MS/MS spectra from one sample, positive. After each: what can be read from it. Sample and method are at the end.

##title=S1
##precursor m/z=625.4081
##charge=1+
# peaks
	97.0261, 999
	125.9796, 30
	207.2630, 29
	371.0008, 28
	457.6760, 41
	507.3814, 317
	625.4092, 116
Ion formula probably C36H58NaO7+. This scan alone may not settle the call. Retention time: 395 s.
Fragment ions: 625.4092 precursor | 97.0261 C3H6NaO2+

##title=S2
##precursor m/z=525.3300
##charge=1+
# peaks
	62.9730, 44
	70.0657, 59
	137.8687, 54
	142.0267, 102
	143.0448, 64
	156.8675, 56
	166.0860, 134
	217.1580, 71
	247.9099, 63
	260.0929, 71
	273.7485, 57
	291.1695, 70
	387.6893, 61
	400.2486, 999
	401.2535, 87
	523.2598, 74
Low-mass fragments fit 143.0448 C5H7N2O3+, 70.0657 C4H8N+. Retention time: 336 s.

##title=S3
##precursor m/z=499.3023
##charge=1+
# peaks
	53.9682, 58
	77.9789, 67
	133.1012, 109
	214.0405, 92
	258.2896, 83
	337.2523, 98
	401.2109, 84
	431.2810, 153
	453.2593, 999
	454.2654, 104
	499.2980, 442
Precursor loses C2H6O to 453.2593. Low-mass fragments fit 133.1012 C10H13+. Candidate ion formulas, none certain: C28H44NaO6+ (score 0.15, explains 70%). Retention time: 295 s.

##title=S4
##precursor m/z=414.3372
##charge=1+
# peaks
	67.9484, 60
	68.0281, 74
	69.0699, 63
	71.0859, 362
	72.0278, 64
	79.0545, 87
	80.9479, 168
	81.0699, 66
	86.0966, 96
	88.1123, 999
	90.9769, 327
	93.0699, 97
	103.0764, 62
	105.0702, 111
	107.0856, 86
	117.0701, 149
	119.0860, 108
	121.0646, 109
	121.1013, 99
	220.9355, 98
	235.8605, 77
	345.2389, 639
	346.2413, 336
Ion formula probably C27H44NO2+. Retention time: 420 s.
Fragment ions: 121.1013 C9H13+ | 121.0646 C8H9O+ | 119.0860 C9H11+ | 117.0701 C9H9+ | 107.0856 C8H11+ | 105.0702 C8H9+ | 103.0764 C5H11O2+ | 93.0699 C7H9+ | 88.1123 C5H14N+ | 86.0966 C5H12N+ | 81.0699 C6H9+ | 79.0545 C6H7+ | 71.0859 C5H11+ | 69.0699 C5H9+

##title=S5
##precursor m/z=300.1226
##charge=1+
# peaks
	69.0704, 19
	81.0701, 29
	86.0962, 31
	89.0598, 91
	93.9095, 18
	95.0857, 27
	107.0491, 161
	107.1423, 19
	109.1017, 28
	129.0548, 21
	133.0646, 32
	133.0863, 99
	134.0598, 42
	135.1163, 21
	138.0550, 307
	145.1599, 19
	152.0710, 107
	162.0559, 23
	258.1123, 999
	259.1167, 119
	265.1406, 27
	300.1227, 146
Ion C17H18NO4+, likely [M+H]+ of C17H17NO4; structure open. Retention time: 219 s.
Candidates for C17H17NO4 [M+H]+, with the chance of each: CC(=O)N1CC(c2ccc(O)cc2)Cc2c(O)cc(O)cc21 (in silico) (6%) | CC(=O)Nc1cc2c(cc1O)OCC(c1ccc(O)cc1)C2 (in silico) (5%) | none of these (89%)
Fragment ions: 300.1227 precursor | 258.1123 C15H16NO3+ loss of C2H2O | 152.0710 C8H10NO2+ loss of C9H8O2 | 138.0550 C7H8NO2+ loss of C10H10O2 | 134.0598 C8H8NO+ loss of C9H10O3 | 107.0491 C7H7O+ loss of C10H11NO3

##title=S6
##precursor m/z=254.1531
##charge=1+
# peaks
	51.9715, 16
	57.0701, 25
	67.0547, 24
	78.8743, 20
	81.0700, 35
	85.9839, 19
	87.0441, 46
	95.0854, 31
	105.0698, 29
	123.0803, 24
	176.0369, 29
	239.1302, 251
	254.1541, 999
Ion formula probably C17H20NO+. Retention time: 227 s.
Fragment ions: 254.1541 precursor | 239.1302 C16H17NO+• | 123.0803 C8H11O+ loss of C9H9N | 105.0698 C8H9+ loss of C9H11NO | 95.0854 C7H11+ loss of C10H9NO | 81.0700 C6H9+ loss of C11H11NO | 67.0547 C5H7+ loss of C12H13NO | 57.0701 C4H9+ loss of C13H11NO

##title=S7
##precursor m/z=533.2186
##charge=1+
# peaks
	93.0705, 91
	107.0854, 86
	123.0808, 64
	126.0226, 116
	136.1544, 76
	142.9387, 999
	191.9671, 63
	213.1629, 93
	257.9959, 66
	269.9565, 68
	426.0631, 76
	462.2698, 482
Low-mass fragments fit 123.0808 C8H11O+, 107.0854 C8H11+, 93.0705 C7H9+. Retention time: 260 s.

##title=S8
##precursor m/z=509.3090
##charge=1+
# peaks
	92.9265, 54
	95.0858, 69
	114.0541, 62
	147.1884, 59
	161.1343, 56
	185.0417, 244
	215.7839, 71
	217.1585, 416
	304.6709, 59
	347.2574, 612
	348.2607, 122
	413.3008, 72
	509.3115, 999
Ion formula probably C26H46NaO8+. Retention time: 290 s.
Fragment ions: 509.3115 precursor | 413.3008 C25H42NaO3+ loss of CH4O5 | 217.1585 C15H21O+ | 185.0417 C6H10NaO5+ | 95.0858 C7H11+

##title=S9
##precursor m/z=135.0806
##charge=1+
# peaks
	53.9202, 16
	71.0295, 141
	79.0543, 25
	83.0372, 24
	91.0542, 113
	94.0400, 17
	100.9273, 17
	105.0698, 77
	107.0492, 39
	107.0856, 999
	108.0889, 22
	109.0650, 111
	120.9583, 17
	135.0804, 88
Ion C9H11O+, likely [M+H]+ of C9H10O; structure open. Class: Benzene and substituted derivatives. Retention time: 332 s.
Candidates for C9H10O [M+H]+, with the chance of each: 3,4-Dimethylbenzaldehyde, Cc1ccc(C=O)cc1C (15%) | 2,4-Dimethylbenzaldehyde, Cc1ccc(C=O)c(C)c1 (7%) | 3,5-Dimethylbenzaldehyde, Cc1cc(C)cc(C=O)c1 (4%) | none of these (74%)
Fragment ions: 135.0804 precursor | 109.0650 C7H9O+ loss of C2H2 | 107.0856 C8H11+ loss of CO | 105.0698 C8H9+ loss of CH2O | 91.0542 C7H7+ loss of C2H4O

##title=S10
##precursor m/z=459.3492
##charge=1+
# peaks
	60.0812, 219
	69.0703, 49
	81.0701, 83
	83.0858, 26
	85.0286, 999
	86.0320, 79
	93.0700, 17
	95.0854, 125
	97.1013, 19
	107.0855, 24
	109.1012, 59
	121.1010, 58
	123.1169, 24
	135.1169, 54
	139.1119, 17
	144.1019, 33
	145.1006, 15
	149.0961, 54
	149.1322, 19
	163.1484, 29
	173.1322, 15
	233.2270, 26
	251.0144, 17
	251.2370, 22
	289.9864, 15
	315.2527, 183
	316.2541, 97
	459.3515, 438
Ion formula probably C29H47O4+. Retention time: 325 s.
Fragment ions: 459.3515 precursor | 315.2527 C18H35O4+ loss of C11H12 | 149.0961 C10H13O+ | 135.1169 C10H15+ | 121.1010 C9H13+ | 109.1012 C8H13+ | 95.0854 C7H11+ | 85.0286 C4H5O2+ | 81.0701 C6H9+ | 69.0703 C5H9+

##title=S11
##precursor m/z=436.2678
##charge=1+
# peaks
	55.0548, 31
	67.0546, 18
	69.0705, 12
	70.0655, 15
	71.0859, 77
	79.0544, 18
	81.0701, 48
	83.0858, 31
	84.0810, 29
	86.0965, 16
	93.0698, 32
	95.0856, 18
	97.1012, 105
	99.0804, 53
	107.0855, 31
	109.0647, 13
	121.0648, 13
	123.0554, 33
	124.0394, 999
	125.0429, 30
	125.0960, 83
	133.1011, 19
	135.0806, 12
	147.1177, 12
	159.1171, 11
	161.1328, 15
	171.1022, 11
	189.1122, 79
Low-mass fragments fit 124.0394 C6H6NO2+, 97.1012 C7H13+, 71.0859 C5H11+. Candidate ion formulas, none certain: C24H38NO6+ (score 0.29, explains 92%). Retention time: 233 s.

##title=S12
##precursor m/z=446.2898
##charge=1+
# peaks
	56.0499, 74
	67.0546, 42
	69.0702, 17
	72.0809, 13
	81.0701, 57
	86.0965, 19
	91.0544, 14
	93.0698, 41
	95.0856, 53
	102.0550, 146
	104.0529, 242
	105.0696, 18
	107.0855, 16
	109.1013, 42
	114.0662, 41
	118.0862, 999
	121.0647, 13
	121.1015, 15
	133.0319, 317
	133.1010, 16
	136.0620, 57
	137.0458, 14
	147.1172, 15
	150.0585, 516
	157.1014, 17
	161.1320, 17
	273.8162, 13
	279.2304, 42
Ion formula probably C26H40NO5+. Another ion of the same compound would help confirm this. Retention time: 235 s.
Fragment ions: 118.0862 C5H12NO2+ | 109.1013 C8H13+ | 102.0550 C4H8NO2+ | 95.0856 C7H11+ | 93.0698 C7H9+ | 81.0701 C6H9+ | 67.0546 C5H7+ | 56.0499 C3H6N+

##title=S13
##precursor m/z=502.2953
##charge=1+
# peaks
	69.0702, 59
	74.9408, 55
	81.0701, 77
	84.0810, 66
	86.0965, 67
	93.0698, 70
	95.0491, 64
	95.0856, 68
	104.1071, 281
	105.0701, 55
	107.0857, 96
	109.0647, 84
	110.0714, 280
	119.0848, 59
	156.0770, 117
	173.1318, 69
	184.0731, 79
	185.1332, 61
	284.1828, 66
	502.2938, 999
Ion C27H45NNaO4S+, likely [M+Na]+ of C27H45NO4S; structure open. Class: Steroids and steroid derivatives. Another ion of the same compound would help confirm this. Retention time: 263 s.
Fragment ions: 502.2938 precursor | 284.1828 C13H27NNaO4+ | 185.1332 C14H17+ | 184.0731 C10H11NNaO+ | 173.1318 C13H17+ | 119.0848 C9H11+ | 109.0647 C7H9O+ | 107.0857 C8H11+ | 105.0701 C8H9+ | 104.1071 C5H14NO+ | 95.0856 C7H11+ | 95.0491 C6H7O+ | 93.0698 C7H9+ | 86.0965 C5H12N+ | 84.0810 C5H10N+ | 81.0701 C6H9+ | 69.0702 C5H9+

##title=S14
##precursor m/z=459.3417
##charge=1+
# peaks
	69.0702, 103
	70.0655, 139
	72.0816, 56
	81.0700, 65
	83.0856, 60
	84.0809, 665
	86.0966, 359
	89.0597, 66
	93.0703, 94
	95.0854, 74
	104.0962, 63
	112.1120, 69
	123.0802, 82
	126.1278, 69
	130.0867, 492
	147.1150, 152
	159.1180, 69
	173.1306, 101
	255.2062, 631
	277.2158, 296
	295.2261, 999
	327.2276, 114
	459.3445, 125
Ion C24H47N2O6+, likely [M+H]+ of C24H46N2O6; structure open. Class: Carboxylic acids and derivatives. Retention time: 221 s.
Fragment ions: 459.3445 precursor | 327.2276 C17H31N2O4+ loss of C7H16O2 | 295.2261 C18H31O3+ loss of C6H16N2O3 | 255.2062 C14H27N2O2+ | 130.0867 C6H12NO2+ | 126.1278 C8H16N+ | 123.0802 C8H11O+ | 112.1120 C7H14N+ | 95.0854 C7H11+ | 93.0703 C7H9+ | 86.0966 C5H12N+ | 84.0809 C5H10N+ | 83.0856 C6H11+ | 81.0700 C6H9+ | 72.0816 C4H10N+ | 70.0655 C4H8N+ | 69.0702 C5H9+

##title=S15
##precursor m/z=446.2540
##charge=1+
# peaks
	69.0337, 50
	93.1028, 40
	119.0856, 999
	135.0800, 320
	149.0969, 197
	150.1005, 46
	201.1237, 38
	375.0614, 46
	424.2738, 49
Ion C25H36NO6+, likely [M+NH4]+ of C25H32O6; structure open. This scan alone may not settle the call. Retention time: 362 s.
Candidates for C25H32O6 [M+NH4]+, with the chance of each: Cc1ccc(C2OC(C(O)CO)C3OC(c4ccc(C)c(C)c4)OC(C)C3O2)cc1C (12%) | Cc1ccc(C2OC3COC(c4ccc(C(C)C)cc4)OC3C(C(O)CO)O2)cc1C (8%) | Cc1ccc(C2OCC3OC(c4ccc(C(C)C)cc4)OC(C(O)CO)C3O2)cc1C (5%) | none of these (75%)
Fragment ions: 149.0969 C10H13O+ | 135.0800 C9H11O+ | 119.0856 C9H11+ | 69.0337 C4H5O+

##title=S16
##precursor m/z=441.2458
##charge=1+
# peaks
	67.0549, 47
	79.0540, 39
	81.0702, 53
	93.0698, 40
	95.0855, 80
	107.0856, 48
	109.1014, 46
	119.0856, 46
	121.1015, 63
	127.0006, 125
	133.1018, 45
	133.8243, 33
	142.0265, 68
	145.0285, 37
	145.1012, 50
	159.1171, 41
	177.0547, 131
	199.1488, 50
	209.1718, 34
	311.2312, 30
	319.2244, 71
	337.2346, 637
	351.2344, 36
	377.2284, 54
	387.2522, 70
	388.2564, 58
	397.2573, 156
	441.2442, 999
Ion C21H38NaO8+, likely [M+Na]+ of C21H38O8; structure open. Retention time: 269 s.
Fragment ions: 441.2442 precursor | 397.2573 C20H38NaO6+ loss of CO2 | 377.2284 C20H34NaO5+ loss of CH2O2 + H2O | 337.2346 C18H34NaO4+ loss of C3H4O4 | 319.2244 C18H32NaO3+ loss of C3H6O5 | 199.1488 C15H19+ | 177.0547 C10H9O3+ | 159.1171 C12H15+ | 145.1012 C11H13+ | 145.0285 C9H5O2+ | 142.0265 C6H6O4+• | 133.1018 C10H13+ | 127.0006 C3H4NaO4+ | 121.1015 C9H13+ | 119.0856 C9H11+ | 109.1014 C8H13+ | 107.0856 C8H11+ | 95.0855 C7H11+ | 93.0698 C7H9+ | 81.0702 C6H9+ | 79.0540 C6H7+ | 67.0549 C5H7+

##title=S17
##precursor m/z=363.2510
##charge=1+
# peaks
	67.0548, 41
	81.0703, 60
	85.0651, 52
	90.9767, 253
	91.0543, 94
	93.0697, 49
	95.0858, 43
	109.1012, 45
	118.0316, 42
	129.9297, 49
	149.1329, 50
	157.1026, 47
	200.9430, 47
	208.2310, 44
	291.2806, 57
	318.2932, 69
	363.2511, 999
The ion is C22H35O4+. Possibly formed in the source. Retention time: 300 s.

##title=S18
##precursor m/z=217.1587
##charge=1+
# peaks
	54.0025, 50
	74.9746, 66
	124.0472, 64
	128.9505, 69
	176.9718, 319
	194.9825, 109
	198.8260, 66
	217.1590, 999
Ion formula probably C15H21O+. Another ion of the same compound would help confirm this. Retention time: 294 s.

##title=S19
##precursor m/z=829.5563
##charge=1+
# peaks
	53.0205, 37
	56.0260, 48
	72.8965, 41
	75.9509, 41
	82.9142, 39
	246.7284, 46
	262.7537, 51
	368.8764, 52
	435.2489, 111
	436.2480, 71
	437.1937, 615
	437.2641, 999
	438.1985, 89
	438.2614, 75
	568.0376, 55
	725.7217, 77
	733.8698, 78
A weak lead: PC 38:6, C46H80NO8P, [M+Na]+. What was isolated is the M+1 isotope of that ion. Retention time: 346 s.

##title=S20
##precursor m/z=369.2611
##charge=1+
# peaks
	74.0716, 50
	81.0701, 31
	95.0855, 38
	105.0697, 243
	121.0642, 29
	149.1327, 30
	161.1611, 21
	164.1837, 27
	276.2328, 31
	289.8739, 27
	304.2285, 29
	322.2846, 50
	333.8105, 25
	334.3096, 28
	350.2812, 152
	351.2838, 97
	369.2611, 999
The ion is C19H38NaO5+. Another ion of the same compound would help confirm this. Retention time: 304 s.
